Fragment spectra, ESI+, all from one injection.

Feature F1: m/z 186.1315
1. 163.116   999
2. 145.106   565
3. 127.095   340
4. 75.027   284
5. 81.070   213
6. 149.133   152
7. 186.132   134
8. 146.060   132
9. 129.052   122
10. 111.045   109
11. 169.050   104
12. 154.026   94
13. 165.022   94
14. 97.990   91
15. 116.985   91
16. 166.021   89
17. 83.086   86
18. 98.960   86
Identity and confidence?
Tentative composition C10H20NS+. Much of the strong signal is not assigned to this ion. Observed at 3.1 min.

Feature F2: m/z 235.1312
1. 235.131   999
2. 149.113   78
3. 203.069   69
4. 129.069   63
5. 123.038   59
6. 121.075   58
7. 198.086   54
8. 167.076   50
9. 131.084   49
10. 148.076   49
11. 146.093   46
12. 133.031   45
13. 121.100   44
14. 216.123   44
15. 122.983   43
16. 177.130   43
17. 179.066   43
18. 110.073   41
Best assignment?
Tentative composition C12H20NaO3+. Another ion of the same compound would help confirm this. Observed at 3.1 min.

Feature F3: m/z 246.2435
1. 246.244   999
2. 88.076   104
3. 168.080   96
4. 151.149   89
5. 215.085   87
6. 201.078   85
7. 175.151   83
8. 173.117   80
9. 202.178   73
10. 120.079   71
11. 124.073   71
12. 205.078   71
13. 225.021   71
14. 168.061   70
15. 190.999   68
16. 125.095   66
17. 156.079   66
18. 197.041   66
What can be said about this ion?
Tentative composition C14H32NO2+. Observed at 3.2 min.

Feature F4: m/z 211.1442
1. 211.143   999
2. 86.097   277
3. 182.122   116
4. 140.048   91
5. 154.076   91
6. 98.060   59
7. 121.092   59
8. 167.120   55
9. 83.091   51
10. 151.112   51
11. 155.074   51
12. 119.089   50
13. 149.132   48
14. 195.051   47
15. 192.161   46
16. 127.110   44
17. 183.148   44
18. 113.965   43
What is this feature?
Tentative composition C11H19N2O2+. Observed at 3.2 min.

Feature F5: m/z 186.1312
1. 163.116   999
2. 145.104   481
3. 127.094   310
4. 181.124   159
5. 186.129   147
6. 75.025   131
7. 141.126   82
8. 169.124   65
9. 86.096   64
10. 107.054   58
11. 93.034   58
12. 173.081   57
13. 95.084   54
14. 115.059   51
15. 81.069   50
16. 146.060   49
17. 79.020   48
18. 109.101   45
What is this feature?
Fragments with one fitting formula: 86.096 C5H12N+, 81.069 C6H9+. No confident formula. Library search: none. Observed at 3.2 min.

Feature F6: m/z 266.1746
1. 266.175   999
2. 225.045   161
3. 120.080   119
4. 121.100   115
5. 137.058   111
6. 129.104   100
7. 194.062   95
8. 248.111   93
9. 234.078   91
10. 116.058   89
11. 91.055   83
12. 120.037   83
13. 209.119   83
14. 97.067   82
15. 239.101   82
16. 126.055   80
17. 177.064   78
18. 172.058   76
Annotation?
The ion is C13H25NNaO3+. Another ion of the same compound would help confirm this. Observed at 3.2 min.

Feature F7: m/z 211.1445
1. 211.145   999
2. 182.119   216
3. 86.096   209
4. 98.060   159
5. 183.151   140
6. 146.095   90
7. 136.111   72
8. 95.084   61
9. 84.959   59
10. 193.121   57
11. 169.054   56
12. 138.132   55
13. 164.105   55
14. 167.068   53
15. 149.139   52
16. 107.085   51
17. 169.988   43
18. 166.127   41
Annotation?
The ion is C11H19N2O2+. Observed at 3.2 min.

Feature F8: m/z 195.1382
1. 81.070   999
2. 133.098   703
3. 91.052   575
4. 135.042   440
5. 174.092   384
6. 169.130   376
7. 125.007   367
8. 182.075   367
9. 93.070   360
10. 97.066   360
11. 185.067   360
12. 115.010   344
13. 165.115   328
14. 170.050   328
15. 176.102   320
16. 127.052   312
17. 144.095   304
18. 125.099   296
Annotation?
The ion is C12H19O2+. Much of the strong signal is not assigned to this ion. Observed at 3.3 min.

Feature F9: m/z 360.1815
1. 360.181   999 [C20H26NO5+ precursor]
2. 300.161   967 [C18H22NO3+ loss of C2H4O2]
3. 156.081   628 [C11H10N+]
4. 168.082   622 [C12H10N+]
5. 270.146   540 [C14H22O5+•]
6. 282.149   426 [C18H20NO2+ loss of C2H6O3]
7. 154.067   322
8. 167.075   308
9. 314.170   301
10. 182.098   272
11. 128.060   219
12. 301.163   211
13. 296.166   202 [C19H22NO2+ loss of CH2O2 + H2O]
14. 258.149   185 [C16H20NO2+]
15. 155.072   177 [C11H9N+•]
16. 169.088   171 [C12H11N+•]
17. 181.089   167 [C13H11N+•]
18. 143.073   156 [C10H9N+•]
Identity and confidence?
C20H26NO5+; most likely C20H25NO5 as [M+H]+. No structure assigned. Observed at 3.3 min.

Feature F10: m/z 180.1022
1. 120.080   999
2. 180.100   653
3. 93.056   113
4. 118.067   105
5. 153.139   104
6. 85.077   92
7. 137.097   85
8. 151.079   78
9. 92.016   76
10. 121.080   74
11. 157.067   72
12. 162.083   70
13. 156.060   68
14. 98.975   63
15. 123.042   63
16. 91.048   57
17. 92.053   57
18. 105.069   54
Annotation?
Losses from the precursor: C2H4O2 to 120.080. Fragments with one fitting formula: 137.097 C9H13O+, 105.069 C8H9+, 85.077 C4H9N2+. Tentative formulas, best first: C10H14NO2+ (29% of fragment height). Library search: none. Observed at 3.3 min.

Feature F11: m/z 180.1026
1. 120.081   999 [C8H10N+ loss of C2H4O2]
2. 123.082   287
3. 141.024   129
4. 94.059   116
5. 98.976   114
6. 113.987   114
7. 84.081   109 [C5H10N+ loss of C5H4O2]
8. 109.100   104 [C8H13+ loss of C2HNO2]
9. 155.040   104
10. 159.070   101
11. 152.069   96
12. 162.027   91
13. 132.965   83
14. 138.088   83
15. 92.059   75
16. 121.082   62
17. 133.043   62
18. 149.047   62
Annotation?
C10H14NO2+; most likely C10H13NO2 as [M+H]+. No structure assigned. Observed at 3.3 min.
Candidates for C10H13NO2 [M+H]+, with the chance of each: Methyl l-phenylalaninate, COC(=O)C(N)Cc1ccccc1 0.16; not listed 0.84

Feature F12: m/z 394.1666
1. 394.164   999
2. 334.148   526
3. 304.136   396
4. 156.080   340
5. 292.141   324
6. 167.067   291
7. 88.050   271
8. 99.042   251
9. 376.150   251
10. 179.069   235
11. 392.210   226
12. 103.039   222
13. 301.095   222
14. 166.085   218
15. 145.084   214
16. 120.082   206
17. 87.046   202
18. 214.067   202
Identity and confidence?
Tentative composition C23H24NO5+. This scan alone may not settle the call. Observed at 3.3 min.

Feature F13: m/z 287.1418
1. 175.015   999 [C6H8O4P+]
2. 231.079   645 [C10H16O4P+ loss of C4H8]
3. 181.083   126
4. 176.015   120
5. 91.054   101 [C7H7+]
6. 95.087   76
7. 232.084   67
8. 285.127   67
9. 170.088   62
10. 269.133   62
11. 240.004   59
12. 285.158   59
13. 241.107   57
14. 145.027   55
15. 169.084   55
16. 199.081   55
17. 125.064   54
18. 144.042   54
What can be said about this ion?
C14H24O4P+; most likely C14H23O4P as [M+H]+. No structure assigned. Observed at 3.3 min.
Candidates for C14H23O4P [M+H]+, with the chance of each: dibutyl phenyl phosphate, CCCCOP(=O)(OCCCC)Oc1ccccc1 0.29; bis(2-methylpropyl) phenyl phosphate, CC(C)COP(=O)(OCC(C)C)Oc1ccccc1 0.13; not listed 0.58

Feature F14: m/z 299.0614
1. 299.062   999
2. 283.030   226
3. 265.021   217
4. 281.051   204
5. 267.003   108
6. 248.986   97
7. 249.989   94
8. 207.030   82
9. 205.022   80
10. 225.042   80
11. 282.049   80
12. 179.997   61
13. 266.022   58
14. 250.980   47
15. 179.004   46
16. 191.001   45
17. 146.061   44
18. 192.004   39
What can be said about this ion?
Losses from the precursor: H2O to 281.051. No confident formula. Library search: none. Observed at 3.4 min.

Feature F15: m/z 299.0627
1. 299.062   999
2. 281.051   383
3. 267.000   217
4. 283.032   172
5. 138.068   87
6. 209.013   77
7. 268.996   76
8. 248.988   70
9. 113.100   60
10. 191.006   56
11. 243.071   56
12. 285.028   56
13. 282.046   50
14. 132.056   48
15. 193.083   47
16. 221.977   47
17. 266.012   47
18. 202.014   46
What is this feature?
Losses from the precursor: H2O to 281.051. No confident formula. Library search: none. Observed at 3.4 min.

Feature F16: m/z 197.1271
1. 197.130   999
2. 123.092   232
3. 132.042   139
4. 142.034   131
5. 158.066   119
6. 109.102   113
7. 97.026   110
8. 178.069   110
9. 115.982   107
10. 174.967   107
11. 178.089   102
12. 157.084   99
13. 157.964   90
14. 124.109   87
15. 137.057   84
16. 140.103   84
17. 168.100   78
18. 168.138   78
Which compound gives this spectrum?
Fragments with one fitting formula: 123.092 C7H11N2+. No confident formula. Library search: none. Observed at 3.4 min.

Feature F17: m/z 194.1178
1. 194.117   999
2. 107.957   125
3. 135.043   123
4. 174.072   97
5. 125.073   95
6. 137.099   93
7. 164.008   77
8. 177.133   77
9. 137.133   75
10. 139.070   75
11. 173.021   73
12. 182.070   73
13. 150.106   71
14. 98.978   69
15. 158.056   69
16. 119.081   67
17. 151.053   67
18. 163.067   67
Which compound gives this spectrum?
Tentative composition C11H16NO2+. Observed at 3.4 min.

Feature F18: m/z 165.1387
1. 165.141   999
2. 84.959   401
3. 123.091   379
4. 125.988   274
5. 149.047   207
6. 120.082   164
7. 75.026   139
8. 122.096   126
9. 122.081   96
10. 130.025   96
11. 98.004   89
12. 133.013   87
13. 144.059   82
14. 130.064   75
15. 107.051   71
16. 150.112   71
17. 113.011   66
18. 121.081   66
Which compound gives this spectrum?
Losses from the precursor: C3H6 to 123.091, C2H7N to 120.082. Fragments with one fitting formula: 122.096 C8H12N+, 120.082 C8H10N+. Often a marker: 120.082 (phenylalanine immonium); isomers are possible. No confident formula. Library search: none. Observed at 3.4 min.

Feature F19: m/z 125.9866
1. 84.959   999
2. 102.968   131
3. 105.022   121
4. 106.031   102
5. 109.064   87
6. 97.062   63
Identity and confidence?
Likely calcium adduct ion: CaC3H4NO2+. Observed at 3.4 min.

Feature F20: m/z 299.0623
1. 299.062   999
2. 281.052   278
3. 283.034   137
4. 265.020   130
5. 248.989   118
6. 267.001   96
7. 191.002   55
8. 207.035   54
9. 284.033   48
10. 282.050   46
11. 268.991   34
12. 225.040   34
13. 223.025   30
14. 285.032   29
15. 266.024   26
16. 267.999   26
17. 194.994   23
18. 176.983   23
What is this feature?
Reads as siloxane background ion. Observed at 3.4 min.

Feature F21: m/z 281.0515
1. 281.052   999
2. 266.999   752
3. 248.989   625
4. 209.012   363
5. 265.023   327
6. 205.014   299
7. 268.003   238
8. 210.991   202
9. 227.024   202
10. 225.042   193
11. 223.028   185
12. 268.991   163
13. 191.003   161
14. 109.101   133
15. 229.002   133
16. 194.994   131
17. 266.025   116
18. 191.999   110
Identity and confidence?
No confident formula. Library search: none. Observed at 3.4 min.

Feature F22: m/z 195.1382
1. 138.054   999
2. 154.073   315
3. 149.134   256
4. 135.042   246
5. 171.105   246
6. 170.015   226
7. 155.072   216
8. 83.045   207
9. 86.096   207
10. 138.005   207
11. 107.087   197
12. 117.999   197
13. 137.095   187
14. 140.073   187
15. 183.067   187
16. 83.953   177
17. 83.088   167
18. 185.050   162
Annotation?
Fragments with one fitting formula: 86.096 C5H12N+. Often a marker: 86.096 (leucine or isoleucine immonium); isomers are possible. No confident formula. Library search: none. Observed at 3.4 min.

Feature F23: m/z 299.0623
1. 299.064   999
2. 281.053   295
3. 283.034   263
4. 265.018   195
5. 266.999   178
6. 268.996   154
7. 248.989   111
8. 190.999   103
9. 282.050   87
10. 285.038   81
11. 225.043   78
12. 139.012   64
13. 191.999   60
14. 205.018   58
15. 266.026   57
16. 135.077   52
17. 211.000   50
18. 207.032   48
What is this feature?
No confident formula. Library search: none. Observed at 3.4 min.

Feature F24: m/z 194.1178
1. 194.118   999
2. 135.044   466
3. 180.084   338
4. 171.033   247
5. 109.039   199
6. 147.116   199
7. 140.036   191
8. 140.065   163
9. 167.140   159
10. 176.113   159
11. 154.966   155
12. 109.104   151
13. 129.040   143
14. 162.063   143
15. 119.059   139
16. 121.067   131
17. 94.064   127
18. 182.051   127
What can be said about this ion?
Tentative composition C11H16NO2+. Much of the strong signal is not assigned to this ion. Observed at 3.4 min.

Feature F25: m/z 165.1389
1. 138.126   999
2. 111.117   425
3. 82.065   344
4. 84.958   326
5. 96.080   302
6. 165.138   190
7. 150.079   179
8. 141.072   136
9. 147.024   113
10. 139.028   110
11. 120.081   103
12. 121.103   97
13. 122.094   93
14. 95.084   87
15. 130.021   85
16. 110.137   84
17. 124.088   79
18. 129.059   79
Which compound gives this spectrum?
The ion is C10H17N2+. This scan alone may not settle the call. Much of the strong signal is not assigned to this ion. Observed at 3.5 min.

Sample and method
Species: Eggerthella lenta
Instrument: maXis
Preparation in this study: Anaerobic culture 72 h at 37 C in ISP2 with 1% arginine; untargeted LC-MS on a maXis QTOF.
Time: 72 h
Method: maXis
Medium: ISP2 with 1% arginine
Strain: AB12n2
Setting: anaerobic, 37 C
Title: UCSF E lenta cultures of 30 isolates
